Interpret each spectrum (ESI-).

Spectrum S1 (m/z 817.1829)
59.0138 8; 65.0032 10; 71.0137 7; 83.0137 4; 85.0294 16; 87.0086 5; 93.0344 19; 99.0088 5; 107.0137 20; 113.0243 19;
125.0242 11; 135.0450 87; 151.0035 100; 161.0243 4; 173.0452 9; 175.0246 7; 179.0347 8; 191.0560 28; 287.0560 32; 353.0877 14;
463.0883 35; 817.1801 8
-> Ion formula probably C37H37O21-. Confidence 0.84. Energy setting: 27.5.
Peaks: 817.1801 C37H37O21- (precursor) | 463.0883 C21H19O12- | 353.0877 C16H17O9- | 287.0560 C15H11O6- | 191.0560 C7H11O6- | 179.0347 C9H7O4- | 175.0246 C6H7O6- | 173.0452 C7H9O5- | 161.0243 C9H5O3- | 135.0450 C8H7O2- | 125.0242 C6H5O3- | 113.0243 C5H5O3- | 99.0088 C4H3O3- | 93.0344 C6H5O- | 87.0086 C3H3O3- | 85.0294 C4H5O2- | 83.0137 C4H3O2- | 71.0137 C3H3O2- | 65.0032 C4HO- | 59.0138 C2H3O2-

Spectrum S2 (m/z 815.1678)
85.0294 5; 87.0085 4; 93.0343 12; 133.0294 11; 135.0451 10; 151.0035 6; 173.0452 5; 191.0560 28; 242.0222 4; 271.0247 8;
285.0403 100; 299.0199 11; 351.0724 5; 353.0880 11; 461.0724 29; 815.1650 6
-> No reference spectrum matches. Formula: undetermined. Small ions: 93.0343 C6H5O-, 85.0294 C4H5O2-. Energy setting: 27.5.

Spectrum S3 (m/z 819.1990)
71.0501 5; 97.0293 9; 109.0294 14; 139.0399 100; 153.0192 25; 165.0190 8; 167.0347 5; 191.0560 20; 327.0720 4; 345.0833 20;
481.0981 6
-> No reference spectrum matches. Formula: undetermined. Small ions: 139.0399 C7H7O3-, 109.0294 C6H5O2-, 97.0293 C5H5O2-. Energy setting: 27.5.

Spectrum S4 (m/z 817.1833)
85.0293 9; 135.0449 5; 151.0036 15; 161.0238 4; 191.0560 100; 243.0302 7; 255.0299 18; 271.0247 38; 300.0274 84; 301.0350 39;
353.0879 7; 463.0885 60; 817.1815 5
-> Ion formula probably C37H37O21-. Confidence 0.50. Energy setting: 27.5.
Peaks: 817.1815 C37H37O21- (precursor) | 463.0885 C21H19O12- | 353.0879 C16H17O9- | 301.0350 C15H9O7- | 300.0274 C15H8O7-• | 243.0302 C13H7O5- | 191.0560 C7H11O6- | 161.0238 C9H5O3- | 135.0449 C8H7O2- | 85.0293 C4H5O2-

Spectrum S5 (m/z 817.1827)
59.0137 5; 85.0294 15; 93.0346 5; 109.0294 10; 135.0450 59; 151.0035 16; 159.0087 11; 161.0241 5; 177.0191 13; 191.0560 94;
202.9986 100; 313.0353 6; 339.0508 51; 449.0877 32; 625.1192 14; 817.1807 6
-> Likely formula C37H38O21 ([M-H]-, ion C37H37O21-). Confidence 0.83. Energy setting: 27.5.
Peaks: 817.1807 C37H37O21- (precursor) | 625.1192 C30H25O15- | 449.0877 C24H17O9- | 339.0508 C18H11O7- | 313.0353 C16H9O7- | 191.0560 C7H11O6- | 177.0191 C9H5O4- | 161.0241 C9H5O3- | 135.0450 C8H7O2- | 109.0294 C6H5O2- | 93.0346 C6H5O- | 85.0294 C4H5O2- | 59.0137 C2H3O2-

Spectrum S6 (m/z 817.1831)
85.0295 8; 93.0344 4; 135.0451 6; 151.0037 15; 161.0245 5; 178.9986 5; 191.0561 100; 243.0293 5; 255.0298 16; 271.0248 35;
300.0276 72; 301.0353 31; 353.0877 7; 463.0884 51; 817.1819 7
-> Ion formula probably C37H37O21-. Confidence 0.50. Energy setting: 27.5.
Peaks: 817.1819 C37H37O21- (precursor) | 463.0884 C21H19O12- | 353.0877 C16H17O9- | 301.0353 C15H9O7- | 300.0276 C15H8O7-• | 243.0293 C13H7O5- | 191.0561 C7H11O6- | 161.0245 C9H5O3- | 135.0451 C8H7O2- | 93.0344 C6H5O- | 85.0295 C4H5O2-

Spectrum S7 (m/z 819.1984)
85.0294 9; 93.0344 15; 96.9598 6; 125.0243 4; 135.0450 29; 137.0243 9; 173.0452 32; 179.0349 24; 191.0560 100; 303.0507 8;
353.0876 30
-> Likely formula C37H40O21 ([M-H]-, ion C37H39O21-). Confidence 0.82. Energy setting: 27.5.
Peaks: 353.0876 C16H17O9- | 303.0507 C15H11O7- | 191.0560 C7H11O6- | 179.0349 C9H7O4- | 173.0452 C7H9O5- | 137.0243 C7H5O3- | 135.0450 C8H7O2- | 125.0243 C6H5O3- | 93.0344 C6H5O- | 85.0294 C4H5O2-

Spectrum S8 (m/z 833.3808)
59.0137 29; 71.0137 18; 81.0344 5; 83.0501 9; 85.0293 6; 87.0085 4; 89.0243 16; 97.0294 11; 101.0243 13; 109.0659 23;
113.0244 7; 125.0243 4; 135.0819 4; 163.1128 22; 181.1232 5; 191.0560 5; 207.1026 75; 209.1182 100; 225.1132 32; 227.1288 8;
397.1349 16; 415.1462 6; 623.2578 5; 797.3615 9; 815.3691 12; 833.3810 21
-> Ion formula probably C39H61O19-. Confidence 0.56. Energy setting: 27.5.
Peaks: 833.3810 C39H61O19- (precursor) | 815.3691 C39H59O18- loss of H2O | 797.3615 C39H57O17- loss of 2 H2O | 415.1462 C15H27O13- | 397.1349 C15H25O12- | 227.1288 C12H19O4- | 225.1132 C12H17O4- | 209.1182 C12H17O3- | 207.1026 C12H15O3- | 191.0560 C7H11O6- | 181.1232 C11H17O2- | 163.1128 C11H15O- | 135.0819 C9H11O- | 125.0243 C6H5O3- | 113.0244 C5H5O3- | 109.0659 C7H9O- | 101.0243 C4H5O3- | 97.0294 C5H5O2- | 89.0243 C3H5O3- | 87.0085 C3H3O3- | 85.0293 C4H5O2- | 83.0501 C5H7O- | 81.0344 C5H5O- | 71.0137 C3H3O2- | 59.0137 C2H3O2-

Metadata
Study organism: Nerium oleander
MS platform: Q Exactive
Study: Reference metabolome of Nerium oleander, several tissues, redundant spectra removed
